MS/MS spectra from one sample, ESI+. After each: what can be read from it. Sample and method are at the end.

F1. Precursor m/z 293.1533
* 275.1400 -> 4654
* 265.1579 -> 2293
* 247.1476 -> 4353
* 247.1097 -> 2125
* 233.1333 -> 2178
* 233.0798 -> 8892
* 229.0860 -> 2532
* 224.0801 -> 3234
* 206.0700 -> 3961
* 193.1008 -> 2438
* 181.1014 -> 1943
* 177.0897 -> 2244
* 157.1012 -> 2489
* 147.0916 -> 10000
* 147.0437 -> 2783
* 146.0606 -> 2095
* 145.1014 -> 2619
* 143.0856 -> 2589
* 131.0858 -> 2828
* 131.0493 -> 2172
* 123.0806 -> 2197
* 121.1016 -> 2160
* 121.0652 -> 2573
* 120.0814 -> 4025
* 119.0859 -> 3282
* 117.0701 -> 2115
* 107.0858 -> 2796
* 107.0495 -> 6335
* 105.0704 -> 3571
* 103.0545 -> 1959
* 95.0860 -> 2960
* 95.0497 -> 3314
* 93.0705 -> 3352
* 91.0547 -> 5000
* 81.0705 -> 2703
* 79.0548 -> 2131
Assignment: Precursor loses CO to 265.1579, CH2O2 to 247.1476, C2H4O2 to 233.1333. Low-mass fragments fit 157.1012 C12H13+, 147.0916 C9H11N2+, 145.1014 C11H13+, 143.0856 C11H11+, 131.0858 C10H11+, 123.0806 C8H11O+, 121.1016 C9H13+, 121.0652 C8H9O+, 120.0814 C8H10N+, 119.0859 C9H11+, 117.0701 C9H9+, 107.0858 C8H11+, 107.0495 C7H7O+, 105.0704 C8H9+, 103.0545 C8H7+, 95.0860 C7H11+, 95.0497 C6H7O+, 93.0705 C7H9+, 91.0547 C7H7+, 81.0705 C6H9+, 79.0548 C6H7+. Often a marker: 120.0814 (phenylalanine immonium), 91.0547 (benzyl or tropylium); isomers are possible. Formula: undetermined. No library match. Retention time: 10.0 min.

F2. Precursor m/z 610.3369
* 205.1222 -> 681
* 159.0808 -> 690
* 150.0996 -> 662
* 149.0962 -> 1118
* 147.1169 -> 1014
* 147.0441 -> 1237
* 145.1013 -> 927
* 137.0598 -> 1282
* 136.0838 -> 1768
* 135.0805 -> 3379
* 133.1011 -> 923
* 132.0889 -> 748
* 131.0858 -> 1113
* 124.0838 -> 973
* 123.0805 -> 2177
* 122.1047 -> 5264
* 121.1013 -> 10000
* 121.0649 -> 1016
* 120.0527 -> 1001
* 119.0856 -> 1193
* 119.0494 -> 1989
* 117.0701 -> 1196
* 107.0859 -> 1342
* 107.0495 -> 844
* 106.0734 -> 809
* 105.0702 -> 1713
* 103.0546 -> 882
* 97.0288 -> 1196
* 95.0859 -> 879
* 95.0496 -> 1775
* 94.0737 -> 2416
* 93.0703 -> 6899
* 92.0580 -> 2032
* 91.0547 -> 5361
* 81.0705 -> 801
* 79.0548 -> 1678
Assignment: Low-mass fragments fit 149.0962 C10H13O+, 147.1169 C11H15+, 145.1013 C11H13+, 135.0805 C9H11O+, 133.1011 C10H13+, 131.0858 C10H11+, 123.0805 C8H11O+, 121.1013 C9H13+, 121.0649 C8H9O+, 119.0856 C9H11+, 117.0701 C9H9+, 107.0859 C8H11+, 107.0495 C7H7O+, 105.0702 C8H9+, 103.0546 C8H7+, 97.0288 C5H5O2+, 95.0859 C7H11+, 95.0496 C6H7O+, 93.0703 C7H9+, 91.0547 C7H7+, 81.0705 C6H9+, 79.0548 C6H7+. Often a marker: 91.0547 (benzyl or tropylium); isomers are possible. Formula candidates: C35H48NO8+, score 0.38. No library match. Retention time: 10.1 min.

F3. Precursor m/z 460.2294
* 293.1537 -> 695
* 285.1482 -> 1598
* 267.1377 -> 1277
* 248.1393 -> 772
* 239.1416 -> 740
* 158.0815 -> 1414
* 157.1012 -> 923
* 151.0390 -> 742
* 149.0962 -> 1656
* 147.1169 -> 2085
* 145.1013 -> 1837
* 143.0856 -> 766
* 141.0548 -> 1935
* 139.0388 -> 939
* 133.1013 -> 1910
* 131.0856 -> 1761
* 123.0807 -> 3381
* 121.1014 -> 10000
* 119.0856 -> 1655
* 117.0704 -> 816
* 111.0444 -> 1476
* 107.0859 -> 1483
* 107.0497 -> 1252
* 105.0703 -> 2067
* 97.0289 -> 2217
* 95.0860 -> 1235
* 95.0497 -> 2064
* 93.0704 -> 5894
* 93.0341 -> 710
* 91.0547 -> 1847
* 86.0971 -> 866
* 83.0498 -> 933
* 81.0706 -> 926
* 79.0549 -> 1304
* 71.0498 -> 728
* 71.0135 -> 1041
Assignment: Low-mass fragments fit 158.0815 C7H12NO3+, 157.1012 C12H13+, 149.0962 C10H13O+, 147.1169 C11H15+, 145.1013 C11H13+, 143.0856 C11H11+, 141.0548 C7H9O3+, 133.1013 C10H13+, 131.0856 C10H11+, 123.0807 C8H11O+, 121.1014 C9H13+, 119.0856 C9H11+, 117.0704 C9H9+, 111.0444 C6H7O2+, 107.0859 C8H11+, 107.0497 C7H7O+, 105.0703 C8H9+, 97.0289 C5H5O2+, 95.0860 C7H11+, 95.0497 C6H7O+, 93.0704 C7H9+, 93.0341 C6H5O+, 91.0547 C7H7+, 86.0971 C5H12N+, 83.0498 C5H7O+, 81.0706 C6H9+, 79.0549 C6H7+, 71.0498 C4H7O+. Often a marker: 91.0547 (benzyl or tropylium); isomers are possible. Formula candidates: C20H34N3O9+, score 0.24. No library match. Retention time: 9.9 min.

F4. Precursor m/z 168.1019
* 168.1017 -> 1093 "C9H14NO2+ (precursor)"
* 158.0925 -> 374
* 151.0754 -> 276
* 150.0906 -> 255
* 150.0547 -> 415
* 145.0651 -> 320
* 144.9830 -> 341
* 140.0817 -> 2153
* 140.0342 -> 623
* 138.0554 -> 313
* 127.0392 -> 1212
* 126.9720 -> 298
* 126.0553 -> 873 "C6H8NO2+"
* 125.0961 -> 279
* 124.0395 -> 233
* 123.0807 -> 10000 "C8H11O+"
* 122.0969 -> 257
* 122.0605 -> 373
* 117.9599 -> 342
* 114.0666 -> 235
* 112.0873 -> 403
* 109.1016 -> 627 "C8H13+"
* 109.0288 -> 1066 "C6H5O2+"
* 107.0860 -> 316
* 100.0398 -> 1150 "C4H6NO2+"
* 98.0605 -> 697 "C5H8NO+"
* 97.0288 -> 540 "C5H5O2+"
* 96.0449 -> 314
* 95.0860 -> 498 "C7H11+"
* 95.0497 -> 760 "C6H7O+"
* 94.0656 -> 329
* 86.0606 -> 1279 "C4H8NO+"
* 84.9602 -> 513
* 81.0705 -> 376
* 81.0340 -> 301
* 70.0660 -> 244
Assignment: Likely formula C9H13NO2 ([M+H]+, ion C9H14NO2+). Retention time: 9.9 min.

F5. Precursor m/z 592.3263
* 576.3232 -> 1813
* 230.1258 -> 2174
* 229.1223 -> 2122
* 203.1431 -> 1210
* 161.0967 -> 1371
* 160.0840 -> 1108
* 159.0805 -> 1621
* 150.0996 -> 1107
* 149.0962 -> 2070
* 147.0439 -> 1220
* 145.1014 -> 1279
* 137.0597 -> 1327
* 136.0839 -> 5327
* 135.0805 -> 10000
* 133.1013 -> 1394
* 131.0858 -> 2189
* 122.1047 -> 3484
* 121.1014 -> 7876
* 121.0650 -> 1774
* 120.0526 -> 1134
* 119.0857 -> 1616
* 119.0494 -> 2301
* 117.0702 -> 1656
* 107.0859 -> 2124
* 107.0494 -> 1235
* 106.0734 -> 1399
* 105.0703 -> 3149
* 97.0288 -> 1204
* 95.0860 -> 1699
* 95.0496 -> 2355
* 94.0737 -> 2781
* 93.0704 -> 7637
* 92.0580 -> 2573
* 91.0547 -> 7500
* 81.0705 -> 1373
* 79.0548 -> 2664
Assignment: Low-mass fragments fit 149.0962 C10H13O+, 145.1014 C11H13+, 135.0805 C9H11O+, 133.1013 C10H13+, 131.0858 C10H11+, 121.1014 C9H13+, 121.0650 C8H9O+, 119.0857 C9H11+, 117.0702 C9H9+, 107.0859 C8H11+, 107.0494 C7H7O+, 105.0703 C8H9+, 97.0288 C5H5O2+, 95.0860 C7H11+, 95.0496 C6H7O+, 93.0704 C7H9+, 91.0547 C7H7+, 81.0705 C6H9+, 79.0548 C6H7+. Often a marker: 91.0547 (benzyl or tropylium); isomers are possible. Formula candidates: C35H46NO7+, score 0.27. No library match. Retention time: 10.1 min.

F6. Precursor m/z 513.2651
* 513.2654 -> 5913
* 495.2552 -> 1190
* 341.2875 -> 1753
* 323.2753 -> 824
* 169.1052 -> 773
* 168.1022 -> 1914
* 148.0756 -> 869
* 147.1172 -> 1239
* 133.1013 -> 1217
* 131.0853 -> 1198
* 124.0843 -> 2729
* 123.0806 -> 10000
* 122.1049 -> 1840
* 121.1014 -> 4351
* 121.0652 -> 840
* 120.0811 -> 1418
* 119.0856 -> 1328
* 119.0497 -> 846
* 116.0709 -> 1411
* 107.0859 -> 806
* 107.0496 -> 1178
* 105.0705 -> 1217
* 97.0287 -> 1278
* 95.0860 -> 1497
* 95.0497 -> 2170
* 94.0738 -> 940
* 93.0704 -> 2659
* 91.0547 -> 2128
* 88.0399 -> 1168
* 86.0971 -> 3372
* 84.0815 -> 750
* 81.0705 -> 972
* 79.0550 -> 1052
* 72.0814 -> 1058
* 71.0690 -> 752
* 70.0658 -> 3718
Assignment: Precursor loses H2O to 495.2552. Formula candidates: C21H41N2O12+, score 0.78. If right, neutral C21H40N2O12, [M+H]+. If C21H41N2O12+: assigned ions: 495.2552 C21H39N2O11+, 168.1022 C9H14NO2+, 148.0756 C9H10NO+, 147.1172 C11H15+, 133.1013 C10H13+, 131.0853 C10H11+, 123.0806 C8H11O+, 121.1014 C9H13+, 121.0652 C8H9O+, 120.0811 C8H10N+, 119.0856 C9H11+, 119.0497 C8H7O+, 116.0709 C5H10NO2+, 107.0859 C8H11+, 107.0496 C7H7O+, 105.0705 C8H9+, 97.0287 C5H5O2+, 95.0860 C7H11+, 95.0497 C6H7O+, 93.0704 C7H9+, 91.0547 C7H7+, 88.0399 C3H6NO2+, 86.0971 C5H12N+, 84.0815 C5H10N+, 81.0705 C6H9+, 79.0550 C6H7+, 72.0814 C4H10N+, 70.0658 C4H8N+. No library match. Retention time: 10.0 min.

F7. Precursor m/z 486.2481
* 312.1675 -> 1943
* 294.1567 -> 1393
* 158.0811 -> 1775 "C7H12NO3+"
* 151.0390 -> 1626 "C8H7O3+"
* 149.0961 -> 1764 "C10H13O+"
* 148.1205 -> 2832
* 147.1169 -> 4565 "C11H15+"
* 147.0443 -> 1454 "C9H7O2+"
* 146.1046 -> 1550
* 145.1013 -> 2515 "C11H13+"
* 143.0858 -> 1528 "C11H11+"
* 141.0547 -> 2976 "C7H9O3+"
* 137.0598 -> 1687 "C8H9O2+"
* 134.1047 -> 1733
* 133.1013 -> 3015 "C10H13+"
* 131.0858 -> 1676 "C10H11+"
* 122.1048 -> 4993
* 121.1014 -> 10000 "C9H13+"
* 120.0890 -> 1638
* 119.0858 -> 3228 "C9H11+"
* 119.0494 -> 2108 "C8H7O+"
* 117.0703 -> 1409 "C9H9+"
* 107.0860 -> 1863 "C8H11+"
* 107.0495 -> 2078 "C7H7O+"
* 106.0735 -> 1771
* 105.0703 -> 4087 "C8H9+"
* 103.0547 -> 1459 "C8H7+"
* 97.0289 -> 3132 "C5H5O2+"
* 95.0861 -> 1481 "C7H11+"
* 95.0496 -> 3491 "C6H7O+"
* 94.0737 -> 2233
* 93.0704 -> 7671 "C7H9+"
* 92.0581 -> 2219
* 91.0547 -> 6187 "C7H7+"
* 81.0705 -> 2050 "C6H9+"
* 79.0549 -> 2668 "C6H7+"
Assignment: Best ion formula, uncertain: C27H36NO7+. This scan alone may not settle the call. Retention time: 9.9 min.

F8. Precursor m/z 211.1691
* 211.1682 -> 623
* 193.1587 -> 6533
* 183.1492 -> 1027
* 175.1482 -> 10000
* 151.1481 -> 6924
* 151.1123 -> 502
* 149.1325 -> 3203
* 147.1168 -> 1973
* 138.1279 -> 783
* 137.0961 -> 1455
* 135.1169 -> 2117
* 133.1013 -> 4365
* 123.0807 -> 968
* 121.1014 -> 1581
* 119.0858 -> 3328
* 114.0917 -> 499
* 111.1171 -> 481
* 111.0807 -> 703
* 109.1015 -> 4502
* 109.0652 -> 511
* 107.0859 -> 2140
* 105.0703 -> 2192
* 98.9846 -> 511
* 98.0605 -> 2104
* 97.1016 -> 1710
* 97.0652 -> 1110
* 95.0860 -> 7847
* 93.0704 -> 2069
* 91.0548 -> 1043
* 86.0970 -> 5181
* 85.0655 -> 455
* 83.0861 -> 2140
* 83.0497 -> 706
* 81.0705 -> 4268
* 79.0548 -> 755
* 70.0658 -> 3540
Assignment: Precursor loses H2O to 193.1587, 2 H2O to 175.1482, C2H4O2 to 151.1481. Low-mass fragments fit 151.1481 C11H19+, 151.1123 C10H15O+, 149.1325 C11H17+, 138.1279 C9H16N+, 137.0961 C9H13O+, 135.1169 C10H15+, 123.0807 C8H11O+, 121.1014 C9H13+, 111.0807 C7H11O+, 109.1015 C8H13+, 109.0652 C7H9O+, 107.0859 C8H11+, 97.1016 C7H13+, 97.0652 C6H9O+, 95.0860 C7H11+, 93.0704 C7H9+, 83.0861 C6H11+, 83.0497 C5H7O+, 81.0705 C6H9+, 79.0548 C6H7+. Formula: undetermined. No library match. Retention time: 9.9 min.

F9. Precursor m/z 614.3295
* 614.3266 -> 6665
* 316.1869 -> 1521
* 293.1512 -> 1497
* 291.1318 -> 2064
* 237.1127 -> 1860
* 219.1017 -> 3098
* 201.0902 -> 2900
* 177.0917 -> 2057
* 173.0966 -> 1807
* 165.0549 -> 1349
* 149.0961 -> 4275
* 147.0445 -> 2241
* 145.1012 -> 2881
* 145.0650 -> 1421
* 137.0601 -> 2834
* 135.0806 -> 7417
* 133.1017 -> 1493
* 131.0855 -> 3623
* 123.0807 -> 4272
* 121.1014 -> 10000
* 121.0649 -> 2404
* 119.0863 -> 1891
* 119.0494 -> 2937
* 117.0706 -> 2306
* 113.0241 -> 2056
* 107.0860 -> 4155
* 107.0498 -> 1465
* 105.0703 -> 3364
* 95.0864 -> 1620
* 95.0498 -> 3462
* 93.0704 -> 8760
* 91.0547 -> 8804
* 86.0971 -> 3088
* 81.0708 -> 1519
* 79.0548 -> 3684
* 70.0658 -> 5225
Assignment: Formula candidates: C27H53NO12P+, score 0.59; C32H49NNaO9+, score 0.09. If C27H53NO12P+: fragments: 293.1512 C13H26O5P+, 237.1127 C13H17O4+, 219.1017 C13H15O3+, 177.0917 C11H13O2+, 173.0966 C12H13O+, 165.0549 C9H9O3+, 149.0961 C10H13O+, 147.0445 C9H7O2+, 145.1012 C11H13+, 145.0650 C10H9O+, 137.0601 C8H9O2+, 135.0806 C9H11O+, 133.1017 C10H13+, 131.0855 C10H11+, 123.0807 C8H11O+, 121.1014 C9H13+, 121.0649 C8H9O+, 119.0863 C9H11+, 119.0494 C8H7O+, 117.0706 C9H9+, 113.0241 C5H5O3+, 107.0860 C8H11+, 107.0498 C7H7O+, 105.0703 C8H9+, 95.0864 C7H11+, 95.0498 C6H7O+, 93.0704 C7H9+, 91.0547 C7H7+, 86.0971 C5H12N+, 81.0708 C6H9+, 79.0548 C6H7+, 70.0658 C4H8N+. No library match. Retention time: 10.0 min.

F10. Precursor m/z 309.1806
* 309.1769 -> 3533
* 263.1394 -> 539 "C14H19N2O3+"
* 262.1405 -> 416
* 253.1183 -> 673 "C12H17N2O4+"
* 196.0956 -> 2092
* 180.1383 -> 284
* 178.0863 -> 1555 "C10H12NO2+"
* 168.1020 -> 1164 "C9H14NO2+"
* 164.1068 -> 795 "C10H14NO+"
* 154.0841 -> 345
* 152.1071 -> 376
* 150.0914 -> 10000 "C9H12NO+"
* 146.0599 -> 505 "C9H8NO+"
* 146.0451 -> 266
* 140.0334 -> 1316
* 130.0501 -> 316
* 124.1122 -> 360
* 122.0967 -> 1707 "C8H12N+"
* 120.0811 -> 806 "C8H10N+"
* 112.0397 -> 757 "C5H6NO2+"
* 107.0494 -> 338
* 105.0702 -> 350
* 100.0398 -> 326
* 96.0449 -> 1882 "C5H6NO+"
* 95.0859 -> 368
* 95.0496 -> 1050 "C6H7O+"
* 94.0292 -> 275
* 93.0704 -> 352
* 91.0546 -> 291
* 88.0400 -> 306
* 86.0970 -> 5581 "C5H12N+"
* 85.0289 -> 348
* 84.0450 -> 1764 "C4H6NO+"
* 81.0705 -> 406 "C6H9+"
* 72.0814 -> 291
* 70.0657 -> 282
Assignment: Likely formula C16H24N2O4 ([M+H]+, ion C16H25N2O4+). Class: Carboxylic acids and derivatives. Retention time: 9.9 min.

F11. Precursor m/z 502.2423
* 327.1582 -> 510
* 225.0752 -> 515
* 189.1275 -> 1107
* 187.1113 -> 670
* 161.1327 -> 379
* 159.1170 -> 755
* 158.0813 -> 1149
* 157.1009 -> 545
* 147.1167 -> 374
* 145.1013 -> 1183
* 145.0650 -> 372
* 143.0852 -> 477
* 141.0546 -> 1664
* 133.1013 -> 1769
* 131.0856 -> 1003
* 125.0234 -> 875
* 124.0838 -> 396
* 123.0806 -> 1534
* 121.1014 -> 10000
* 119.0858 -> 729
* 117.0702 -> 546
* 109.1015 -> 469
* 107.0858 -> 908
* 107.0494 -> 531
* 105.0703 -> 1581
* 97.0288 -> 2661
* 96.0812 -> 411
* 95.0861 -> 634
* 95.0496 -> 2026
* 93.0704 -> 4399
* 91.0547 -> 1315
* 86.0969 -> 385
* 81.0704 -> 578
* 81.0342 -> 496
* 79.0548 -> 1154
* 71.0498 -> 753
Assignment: Low-mass fragments fit 159.1170 C12H15+, 158.0813 C7H12NO3+, 157.1009 C12H13+, 145.1013 C11H13+, 141.0546 C7H9O3+, 133.1013 C10H13+, 131.0856 C10H11+, 125.0234 C6H5O3+, 123.0806 C8H11O+, 121.1014 C9H13+, 119.0858 C9H11+, 117.0702 C9H9+, 107.0858 C8H11+, 107.0494 C7H7O+, 105.0703 C8H9+, 97.0288 C5H5O2+, 95.0861 C7H11+, 95.0496 C6H7O+, 93.0704 C7H9+, 91.0547 C7H7+, 81.0704 C6H9+, 79.0548 C6H7+, 71.0498 C4H7O+. Formula candidates: C27H36NO8+, score 0.17. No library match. Retention time: 10.1 min.

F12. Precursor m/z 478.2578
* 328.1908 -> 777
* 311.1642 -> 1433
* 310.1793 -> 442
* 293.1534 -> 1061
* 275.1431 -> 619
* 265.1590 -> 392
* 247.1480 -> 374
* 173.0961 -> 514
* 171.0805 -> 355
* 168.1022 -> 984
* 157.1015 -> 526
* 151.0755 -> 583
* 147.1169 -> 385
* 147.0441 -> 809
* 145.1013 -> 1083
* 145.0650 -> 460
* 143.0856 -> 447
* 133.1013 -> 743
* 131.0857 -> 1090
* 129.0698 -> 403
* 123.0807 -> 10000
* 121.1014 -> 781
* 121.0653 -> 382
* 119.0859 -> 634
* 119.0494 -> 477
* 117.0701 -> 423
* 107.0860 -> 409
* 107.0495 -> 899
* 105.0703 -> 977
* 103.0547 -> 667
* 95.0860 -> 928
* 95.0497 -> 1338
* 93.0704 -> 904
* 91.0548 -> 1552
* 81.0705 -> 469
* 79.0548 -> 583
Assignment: Low-mass fragments fit 157.1015 C12H13+, 145.1013 C11H13+, 133.1013 C10H13+, 131.0857 C10H11+, 123.0807 C8H11O+, 121.1014 C9H13+, 119.0859 C9H11+, 107.0495 C7H7O+, 105.0703 C8H9+, 103.0547 C8H7+, 95.0860 C7H11+, 95.0497 C6H7O+, 93.0704 C7H9+, 91.0548 C7H7+, 79.0548 C6H7+. Often a marker: 91.0548 (benzyl or tropylium); isomers are possible. Formula candidates: C29H36NO5+, score 0.27. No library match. Retention time: 9.9 min.

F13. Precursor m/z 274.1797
* 274.1799 -> 269 "C17H24NO2+ (precursor)"
* 256.2633 -> 220
* 228.1034 -> 213
* 154.0863 -> 1841 "C8H12NO2+"
* 137.0598 -> 201
* 123.0806 -> 291
* 121.1014 -> 10000 "C9H13+"
* 109.0651 -> 2644 "C7H9O+"
* 107.0858 -> 203
* 106.0868 -> 255
* 105.0703 -> 392
* 95.0497 -> 251
* 93.0704 -> 4880 "C7H9+"
* 91.0548 -> 531 "C7H7+"
* 88.0763 -> 399
* 79.0549 -> 699 "C6H7+"
* 70.0658 -> 291
Assignment: Likely formula C17H23NO2 ([M+H]+, ion C17H24NO2+). Retention time: 10.0 min.

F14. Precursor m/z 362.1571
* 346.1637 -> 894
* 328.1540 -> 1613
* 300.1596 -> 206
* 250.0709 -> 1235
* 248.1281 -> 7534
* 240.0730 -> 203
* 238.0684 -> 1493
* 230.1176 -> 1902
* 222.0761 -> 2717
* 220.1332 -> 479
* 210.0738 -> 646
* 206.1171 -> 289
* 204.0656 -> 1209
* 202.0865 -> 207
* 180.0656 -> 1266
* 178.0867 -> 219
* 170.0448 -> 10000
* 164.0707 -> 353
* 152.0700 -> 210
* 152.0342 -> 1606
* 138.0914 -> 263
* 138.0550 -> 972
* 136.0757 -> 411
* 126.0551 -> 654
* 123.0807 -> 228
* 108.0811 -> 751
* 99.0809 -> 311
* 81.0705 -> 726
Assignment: Low-mass fragments fit 138.0550 C7H8NO2+, 126.0551 C6H8NO2+, 108.0811 C7H10N+, 81.0705 C6H9+. Formula: undetermined. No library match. Retention time: 9.9 min.

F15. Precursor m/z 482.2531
* 168.1020 -> 2145 "C9H14NO2+"
* 153.0548 -> 987 "C8H9O3+"
* 149.0960 -> 1229 "C10H13O+"
* 147.1169 -> 1447 "C11H15+"
* 147.0438 -> 1398 "C9H7O2+"
* 145.1013 -> 2603 "C11H13+"
* 139.0390 -> 6436 "C7H7O3+"
* 138.0550 -> 1411 "C7H8NO2+"
* 137.0599 -> 1272 "C8H9O2+"
* 133.1010 -> 2235 "C10H13+"
* 131.0856 -> 1831 "C10H11+"
* 124.0762 -> 2859 "C7H10NO+"
* 123.0807 -> 7075 "C8H11O+"
* 122.1047 -> 1042
* 121.1013 -> 10000 "C9H13+"
* 121.0649 -> 1198 "C8H9O+"
* 119.0857 -> 2544 "C9H11+"
* 119.0497 -> 1731 "C8H7O+"
* 117.0699 -> 1602 "C9H9+"
* 111.0445 -> 1248 "C6H7O2+"
* 109.0650 -> 3013 "C7H9O+"
* 107.0859 -> 1510 "C8H11+"
* 107.0495 -> 2524 "C7H7O+"
* 105.0702 -> 3035 "C8H9+"
* 103.0547 -> 1000 "C8H7+"
* 97.0289 -> 1085 "C5H5O2+"
* 95.0860 -> 1267 "C7H11+"
* 95.0497 -> 3264 "C6H7O+"
* 93.0704 -> 6133 "C7H9+"
* 91.0547 -> 5127 "C7H7+"
* 86.0969 -> 2035 "C5H12N+"
* 83.0497 -> 1113 "C5H7O+"
* 81.0706 -> 1503 "C6H9+"
* 79.0549 -> 3342 "C6H7+"
* 72.0815 -> 1804 "C4H10N+"
* 70.0658 -> 1696 "C4H8N+"
Assignment: Best ion formula, uncertain: C28H36NO6+. Another ion of the same compound would help confirm this. Retention time: 10.0 min.

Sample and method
Organism or sample type: Streptomyces cattleya
MS platform: Q Exactive
Study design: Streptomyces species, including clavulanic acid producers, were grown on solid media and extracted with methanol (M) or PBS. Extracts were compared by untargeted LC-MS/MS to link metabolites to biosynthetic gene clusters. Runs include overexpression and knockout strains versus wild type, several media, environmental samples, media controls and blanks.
Medium: R5A
Extract: PBS
Genotype: wild type
Data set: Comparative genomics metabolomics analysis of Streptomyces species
